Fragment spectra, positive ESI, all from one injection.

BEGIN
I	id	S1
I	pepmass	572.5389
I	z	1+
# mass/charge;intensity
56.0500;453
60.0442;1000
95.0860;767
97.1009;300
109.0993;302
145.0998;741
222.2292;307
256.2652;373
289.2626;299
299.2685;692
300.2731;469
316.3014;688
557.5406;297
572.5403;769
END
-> Ion formula probably C38H70NO2+. This scan alone may not settle the call. Retention time: 12.2 min.

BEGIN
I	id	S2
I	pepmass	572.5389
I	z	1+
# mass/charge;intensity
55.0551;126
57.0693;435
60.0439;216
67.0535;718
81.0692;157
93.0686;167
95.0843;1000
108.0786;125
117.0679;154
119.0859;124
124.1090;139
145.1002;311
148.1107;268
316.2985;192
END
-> Ion formula probably C38H70NO2+. Estimated probability 0.58. Retention time: 12.2 min.
Assigned peaks: m/z 57.0693 C4H9+; m/z 67.0535 C5H7+; m/z 81.0692 C6H9+; m/z 93.0686 C7H9+; m/z 95.0843 C7H11+; m/z 119.0859 C9H11+; m/z 145.1002 C11H13+; m/z 316.2985 C22H38N+

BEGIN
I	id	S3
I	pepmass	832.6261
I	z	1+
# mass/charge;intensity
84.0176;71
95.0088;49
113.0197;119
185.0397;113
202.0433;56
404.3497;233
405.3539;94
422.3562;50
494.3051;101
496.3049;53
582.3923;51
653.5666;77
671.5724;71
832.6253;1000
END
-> Probably HexCer 41:3;O3, C47H87NO9, as [M+Na]+. This scan alone may not settle the call. Estimated probability 0.79. Retention time: 12.3 min.
Assigned peaks: m/z 113.0197 C3H6NaO3+; m/z 494.3051 C25H45NNaO7+; m/z 582.3923 C30H57NNaO8+; m/z 832.6253 C47H87NNaO9+ (precursor)

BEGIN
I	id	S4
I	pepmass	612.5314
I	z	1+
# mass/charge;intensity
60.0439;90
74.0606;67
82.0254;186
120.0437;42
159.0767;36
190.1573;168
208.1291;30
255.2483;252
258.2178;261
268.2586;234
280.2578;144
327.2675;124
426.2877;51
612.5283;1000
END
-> Fragments with one fitting formula: 74.0606 C3H8NO+, 60.0439 C2H6NO+. Retention time: 12.3 min.

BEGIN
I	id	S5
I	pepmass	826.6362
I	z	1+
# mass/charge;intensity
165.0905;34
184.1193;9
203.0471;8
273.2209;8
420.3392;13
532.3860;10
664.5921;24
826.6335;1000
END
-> Ion formula probably C45H89NNaO10+. Estimated probability 0.63. Retention time: 12.3 min.
Assigned peaks: m/z 165.0905 C10H13O2+; m/z 273.2209 C19H29O+; m/z 420.3392 C30H44O+•; m/z 826.6335 C45H89NNaO10+ (precursor)

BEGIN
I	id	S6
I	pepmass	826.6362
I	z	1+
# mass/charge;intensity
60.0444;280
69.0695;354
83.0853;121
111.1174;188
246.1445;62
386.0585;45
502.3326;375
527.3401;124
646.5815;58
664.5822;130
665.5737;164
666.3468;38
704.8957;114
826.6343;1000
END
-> Neutral losses: C6H10O5 to 664.5822. Fragments with one fitting formula: 83.0853 C6H11+, 69.0695 C5H9+, 60.0444 C2H6NO+. Retention time: 12.3 min.

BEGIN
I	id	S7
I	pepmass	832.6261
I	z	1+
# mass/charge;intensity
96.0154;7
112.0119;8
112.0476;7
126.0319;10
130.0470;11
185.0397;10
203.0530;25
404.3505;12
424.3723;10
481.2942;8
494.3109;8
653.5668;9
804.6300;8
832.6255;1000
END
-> Ion formula probably C47H87NNaO9+. Likely class: Sphingolipids. This scan alone may not settle the call. Estimated probability 0.83. Retention time: 12.3 min.
Assigned peaks: m/z 126.0319 C7H5NNa+; m/z 130.0470 C3H9NNaO3+; m/z 424.3723 C24H51NNaO3+; m/z 494.3109 C27H44NO7+; m/z 804.6300 C46H87NNaO8+ (loss of CO); m/z 832.6255 C47H87NNaO9+ (precursor)

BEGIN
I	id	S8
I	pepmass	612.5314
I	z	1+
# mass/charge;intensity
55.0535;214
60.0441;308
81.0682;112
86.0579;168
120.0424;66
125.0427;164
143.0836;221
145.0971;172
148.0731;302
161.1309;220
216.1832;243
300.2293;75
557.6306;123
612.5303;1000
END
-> Fragments with one fitting formula: 60.0441 C2H6NO+, 55.0535 C4H7+. Retention time: 12.3 min.

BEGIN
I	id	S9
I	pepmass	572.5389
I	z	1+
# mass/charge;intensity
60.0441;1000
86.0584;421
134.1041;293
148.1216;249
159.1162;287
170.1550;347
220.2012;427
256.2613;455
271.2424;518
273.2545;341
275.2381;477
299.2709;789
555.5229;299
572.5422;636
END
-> Formula candidates: C38H70NO2+, score 0.65. If C38H70NO2+: peaks explained: 299.2709 C22H35+, 271.2424 C20H31+, 256.2613 C16H34NO+, 159.1162 C12H15+, 60.0441 C2H6NO+. Retention time: 12.3 min.

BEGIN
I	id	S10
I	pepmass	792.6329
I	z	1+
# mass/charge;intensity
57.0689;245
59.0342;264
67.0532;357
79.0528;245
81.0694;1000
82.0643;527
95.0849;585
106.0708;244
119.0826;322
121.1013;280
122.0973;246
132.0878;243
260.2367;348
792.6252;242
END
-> Fragments with one fitting formula: 121.1013 C9H13+, 95.0849 C7H11+, 82.0643 C5H8N+, 81.0694 C6H9+, 67.0532 C5H7+, 57.0689 C4H9+. Retention time: 12.3 min.

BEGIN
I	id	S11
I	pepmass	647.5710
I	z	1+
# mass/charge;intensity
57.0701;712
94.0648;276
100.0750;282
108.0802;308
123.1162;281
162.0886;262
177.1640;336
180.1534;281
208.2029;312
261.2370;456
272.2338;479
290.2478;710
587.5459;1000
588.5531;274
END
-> Neutral losses: C2H4O2 to 587.5459. Fragments with one fitting formula: 123.1162 C9H15+, 108.0802 C7H10N+, 94.0648 C6H8N+, 57.0701 C4H9+. Formula candidates: C40H75N2O4+, score 0.23. Retention time: 12.3 min.

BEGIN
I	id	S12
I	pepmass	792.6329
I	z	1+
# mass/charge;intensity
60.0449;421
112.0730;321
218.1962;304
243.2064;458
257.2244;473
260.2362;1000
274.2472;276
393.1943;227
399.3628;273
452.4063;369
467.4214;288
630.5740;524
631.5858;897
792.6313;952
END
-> Ion formula probably C47H86NO8+. Estimated probability 0.58. Retention time: 12.3 min.
Assigned peaks: m/z 60.0449 C2H6NO+; m/z 257.2244 C19H29+; m/z 260.2362 C18H30N+; m/z 399.3628 C28H47O+; m/z 452.4063 C28H54NO3+; m/z 467.4214 C33H55O+; m/z 631.5858 C38H79O6+; m/z 792.6313 C47H86NO8+ (precursor)

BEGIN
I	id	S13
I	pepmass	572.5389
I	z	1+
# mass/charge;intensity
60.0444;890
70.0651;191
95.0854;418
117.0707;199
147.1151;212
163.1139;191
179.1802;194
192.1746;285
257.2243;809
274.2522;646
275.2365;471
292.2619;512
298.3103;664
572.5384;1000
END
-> Ion formula probably C38H70NO2+. This scan alone may not settle the call. Estimated probability 0.74. Retention time: 12.3 min.
Assigned peaks: m/z 95.0854 C7H11+; m/z 192.1746 C13H22N+; m/z 257.2243 C19H29+; m/z 274.2522 C19H32N+; m/z 275.2365 C19H31O+; m/z 292.2619 C19H34NO+; m/z 298.3103 C19H40NO+; m/z 572.5384 C38H70NO2+ (precursor)

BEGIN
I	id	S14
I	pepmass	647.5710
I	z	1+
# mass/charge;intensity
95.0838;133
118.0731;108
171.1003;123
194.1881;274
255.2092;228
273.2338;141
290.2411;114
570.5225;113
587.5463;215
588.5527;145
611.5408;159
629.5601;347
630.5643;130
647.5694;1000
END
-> Neutral losses: H2O to 629.5601, C2H4O2 to 587.5463. Retention time: 12.3 min.

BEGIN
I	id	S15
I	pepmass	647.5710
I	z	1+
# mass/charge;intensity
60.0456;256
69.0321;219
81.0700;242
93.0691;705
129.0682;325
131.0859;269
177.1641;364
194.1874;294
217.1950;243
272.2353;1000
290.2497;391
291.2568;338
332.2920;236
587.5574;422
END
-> A weak lead: Cer 40:5;O3, C40H71NO4, [M+NH4]+. Retention time: 12.3 min.

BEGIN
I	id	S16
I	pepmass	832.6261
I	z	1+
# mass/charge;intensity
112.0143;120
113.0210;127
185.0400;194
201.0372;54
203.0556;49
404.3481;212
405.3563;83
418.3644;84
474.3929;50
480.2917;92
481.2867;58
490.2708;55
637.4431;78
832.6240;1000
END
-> Probably HexCer 41:3;O3, C47H87NO9, as [M+Na]+. This scan alone may not settle the call. Estimated probability 0.76. Retention time: 12.4 min.
Assigned peaks: m/z 112.0143 C5H4O3+•; m/z 113.0210 C3H6NaO3+; m/z 201.0372 C6H10NaO6+; m/z 203.0556 C9H10NNaO3+•; m/z 404.3481 C24H47NNaO2+; m/z 405.3563 C23H49O5+; m/z 474.3929 C30H52NO3+; m/z 832.6240 C47H87NNaO9+ (precursor)

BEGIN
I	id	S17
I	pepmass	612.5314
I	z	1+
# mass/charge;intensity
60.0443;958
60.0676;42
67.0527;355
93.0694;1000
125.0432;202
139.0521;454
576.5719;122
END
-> Fragments with one fitting formula: 93.0694 C7H9+, 60.0443 C2H6NO+. Retention time: 12.4 min.

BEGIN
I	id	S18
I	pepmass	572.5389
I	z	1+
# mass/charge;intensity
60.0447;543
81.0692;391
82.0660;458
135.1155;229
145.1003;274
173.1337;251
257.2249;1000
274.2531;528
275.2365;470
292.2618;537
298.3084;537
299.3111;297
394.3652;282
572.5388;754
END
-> Ion formula probably C38H70NO2+. Estimated probability 0.60. Retention time: 12.4 min.
Assigned peaks: m/z 60.0447 C2H6NO+; m/z 81.0692 C6H9+; m/z 135.1155 C10H15+; m/z 145.1003 C11H13+; m/z 257.2249 C19H29+; m/z 274.2531 C19H32N+; m/z 275.2365 C19H31O+; m/z 292.2618 C19H34NO+; m/z 298.3084 C19H40NO+; m/z 394.3652 C25H48NO2+; m/z 572.5388 C38H70NO2+ (precursor)

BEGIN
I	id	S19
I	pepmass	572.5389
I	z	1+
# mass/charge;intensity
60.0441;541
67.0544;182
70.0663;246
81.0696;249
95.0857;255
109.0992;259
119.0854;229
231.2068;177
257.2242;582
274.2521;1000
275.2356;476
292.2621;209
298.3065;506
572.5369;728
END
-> Ion formula probably C38H70NO2+. This scan alone may not settle the call. Estimated probability 0.74. Retention time: 12.4 min.
Assigned peaks: m/z 67.0544 C5H7+; m/z 81.0696 C6H9+; m/z 95.0857 C7H11+; m/z 119.0854 C9H11+; m/z 257.2242 C19H29+; m/z 274.2521 C19H32N+; m/z 275.2356 C19H31O+; m/z 292.2621 C19H34NO+; m/z 572.5369 C38H70NO2+ (precursor)

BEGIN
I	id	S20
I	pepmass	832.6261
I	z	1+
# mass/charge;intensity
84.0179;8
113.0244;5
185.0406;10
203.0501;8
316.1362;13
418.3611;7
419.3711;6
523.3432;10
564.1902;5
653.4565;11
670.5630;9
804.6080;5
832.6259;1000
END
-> A weak lead: HexCer 41:3;O3, C47H87NO9, [M+Na]+. Estimated probability 0.53. Retention time: 12.4 min.
Assigned peaks: m/z 185.0406 C6H10NaO5+; m/z 419.3711 C24H51O5+; m/z 804.6080 C46H85NaO9+•; m/z 832.6259 C47H87NNaO9+ (precursor)

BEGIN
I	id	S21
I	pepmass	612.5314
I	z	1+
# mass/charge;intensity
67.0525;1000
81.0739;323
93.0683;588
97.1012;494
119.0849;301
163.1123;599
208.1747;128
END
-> Fragments with one fitting formula: 119.0849 C9H11+, 97.1012 C7H13+. Retention time: 12.4 min.

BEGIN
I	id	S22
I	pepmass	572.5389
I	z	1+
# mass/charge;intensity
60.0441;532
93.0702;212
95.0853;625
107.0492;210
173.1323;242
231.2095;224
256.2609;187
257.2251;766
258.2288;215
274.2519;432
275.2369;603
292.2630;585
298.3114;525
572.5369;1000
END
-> Ion formula probably C38H70NO2+. This scan alone may not settle the call. Estimated probability 0.72. Retention time: 12.4 min.
Assigned peaks: m/z 93.0702 C7H9+; m/z 95.0853 C7H11+; m/z 107.0492 C7H7O+; m/z 173.1323 C13H17+; m/z 231.2095 C17H27+; m/z 257.2251 C19H29+; m/z 274.2519 C19H32N+; m/z 275.2369 C19H31O+; m/z 292.2630 C19H34NO+; m/z 572.5369 C38H70NO2+ (precursor)

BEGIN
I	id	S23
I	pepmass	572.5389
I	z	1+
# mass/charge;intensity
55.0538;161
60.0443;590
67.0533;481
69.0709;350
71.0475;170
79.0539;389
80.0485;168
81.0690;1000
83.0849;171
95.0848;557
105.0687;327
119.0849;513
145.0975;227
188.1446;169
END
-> Ion formula probably C38H70NO2+. Estimated probability 0.58. Retention time: 12.4 min.
Assigned peaks: m/z 55.0538 C4H7+; m/z 67.0533 C5H7+; m/z 79.0539 C6H7+; m/z 81.0690 C6H9+; m/z 83.0849 C6H11+; m/z 95.0848 C7H11+; m/z 105.0687 C8H9+; m/z 119.0849 C9H11+

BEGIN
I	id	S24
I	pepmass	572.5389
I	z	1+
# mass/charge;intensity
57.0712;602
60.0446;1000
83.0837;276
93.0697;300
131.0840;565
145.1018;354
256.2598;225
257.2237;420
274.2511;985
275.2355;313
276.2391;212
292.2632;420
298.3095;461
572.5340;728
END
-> Ion formula probably C38H70NO2+. Estimated probability 0.60. Retention time: 12.4 min.
Assigned peaks: m/z 60.0446 C2H6NO+; m/z 93.0697 C7H9+; m/z 274.2511 C19H32N+; m/z 275.2355 C19H31O+; m/z 292.2632 C19H34NO+; m/z 298.3095 C19H40NO+; m/z 572.5340 C38H70NO2+ (precursor)

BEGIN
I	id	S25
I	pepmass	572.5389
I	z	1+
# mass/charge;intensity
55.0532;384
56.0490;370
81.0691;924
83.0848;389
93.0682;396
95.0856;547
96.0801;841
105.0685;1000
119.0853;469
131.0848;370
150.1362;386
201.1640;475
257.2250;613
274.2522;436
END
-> Ion formula probably C38H70NO2+. This scan alone may not settle the call. Estimated probability 0.75. Retention time: 12.4 min.
Assigned peaks: m/z 55.0532 C4H7+; m/z 56.0490 C3H6N+; m/z 81.0691 C6H9+; m/z 83.0848 C6H11+; m/z 95.0856 C7H11+; m/z 96.0801 C6H10N+; m/z 105.0685 C8H9+; m/z 119.0853 C9H11+; m/z 131.0848 C10H11+; m/z 201.1640 C15H21+; m/z 257.2250 C19H29+; m/z 274.2522 C19H32N+

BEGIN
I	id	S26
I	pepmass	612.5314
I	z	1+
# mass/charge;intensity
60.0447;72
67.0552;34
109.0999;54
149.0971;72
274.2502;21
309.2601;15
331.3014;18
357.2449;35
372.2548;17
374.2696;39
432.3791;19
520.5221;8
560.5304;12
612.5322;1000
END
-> Fragments with one fitting formula: 109.0999 C8H13+, 60.0447 C2H6NO+. Retention time: 12.5 min.

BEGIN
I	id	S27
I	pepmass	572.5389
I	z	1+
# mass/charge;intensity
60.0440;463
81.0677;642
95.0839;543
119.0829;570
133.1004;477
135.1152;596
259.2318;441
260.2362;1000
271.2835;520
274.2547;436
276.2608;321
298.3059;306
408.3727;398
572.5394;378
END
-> Ion formula probably C38H70NO2+. Some main peaks are unassigned, so the spectrum may be mixed. Retention time: 12.5 min.

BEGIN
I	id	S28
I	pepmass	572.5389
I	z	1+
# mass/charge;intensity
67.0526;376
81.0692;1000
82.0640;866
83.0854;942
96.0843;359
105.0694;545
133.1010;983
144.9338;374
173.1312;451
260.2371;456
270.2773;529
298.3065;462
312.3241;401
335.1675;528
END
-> Ion formula probably C38H70NO2+. This scan alone may not settle the call. Estimated probability 0.71. Retention time: 12.5 min.
Assigned peaks: m/z 81.0692 C6H9+; m/z 82.0640 C5H8N+; m/z 83.0854 C6H11+; m/z 105.0694 C8H9+; m/z 133.1010 C10H13+; m/z 173.1312 C13H17+; m/z 260.2371 C18H30N+; m/z 270.2773 C17H36NO+; m/z 312.3241 C20H42NO+

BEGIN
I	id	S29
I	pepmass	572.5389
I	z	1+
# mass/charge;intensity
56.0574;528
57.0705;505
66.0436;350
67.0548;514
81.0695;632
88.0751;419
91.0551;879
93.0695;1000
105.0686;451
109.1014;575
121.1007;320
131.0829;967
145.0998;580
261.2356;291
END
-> Ion formula probably C38H70NO2+. This scan alone may not settle the call. Estimated probability 0.72. Retention time: 12.5 min.
Assigned peaks: m/z 57.0705 C4H9+; m/z 67.0548 C5H7+; m/z 81.0695 C6H9+; m/z 88.0751 C4H10NO+; m/z 93.0695 C7H9+; m/z 105.0686 C8H9+; m/z 109.1014 C8H13+; m/z 121.1007 C9H13+; m/z 145.0998 C11H13+

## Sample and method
Source: Tunicata
Instrument: 6545 Q-TOF LC/MS
Preparation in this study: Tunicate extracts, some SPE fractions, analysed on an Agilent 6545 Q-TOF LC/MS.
Material: tunicate
Method: Agilent 6545 Q-TOF LC/MS
Title: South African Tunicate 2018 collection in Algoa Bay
